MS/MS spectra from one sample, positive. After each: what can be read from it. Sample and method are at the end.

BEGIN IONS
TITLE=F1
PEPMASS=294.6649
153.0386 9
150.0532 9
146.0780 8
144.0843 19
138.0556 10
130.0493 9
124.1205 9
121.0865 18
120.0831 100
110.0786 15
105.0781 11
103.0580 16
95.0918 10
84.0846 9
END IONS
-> No confident match or formula. RT 1.2 min.

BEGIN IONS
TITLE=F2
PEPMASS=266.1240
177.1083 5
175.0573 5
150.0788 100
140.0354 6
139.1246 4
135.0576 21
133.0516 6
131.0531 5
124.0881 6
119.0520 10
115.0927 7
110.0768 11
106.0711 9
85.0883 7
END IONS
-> Ion C11H16N5O3+, likely [M+H]+ of C11H15N5O3; structure open. Confidence 0.76. RT 1.5 min.
Peak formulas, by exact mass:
150.0788 C8H10N2O+•
140.0354 C6H6NO3+ (loss of C5H10N4)
133.0516 C6H5N4+ (loss of C5H11NO3)
Structure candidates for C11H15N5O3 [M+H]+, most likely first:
N6-Methyl-deoxyadenosine, CNc1ncnc2c1ncn2C1CC(O)C(CO)O1, p=10%
2-(hydroxymethyl)-5-(6-imino-1-methylpurin-9-yl)oxolan-3-ol, Cn1cnc2c(ncn2C2CC(O)C(CO)O2)c1=N, p=5%
none of these, p=85%

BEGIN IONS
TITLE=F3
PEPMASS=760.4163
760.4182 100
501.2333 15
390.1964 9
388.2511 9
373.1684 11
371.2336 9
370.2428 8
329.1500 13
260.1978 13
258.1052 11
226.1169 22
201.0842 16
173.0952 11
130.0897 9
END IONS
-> Unknown. RT 2.4 min.

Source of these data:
Organism or sample type: Mus musculus
Acquired on: maXis 4G
This injection: material: caecum; extract: methanol-water (7:3); treatment: taurocholic acid gavage
Study: Bile acids gavage experiment
Accession: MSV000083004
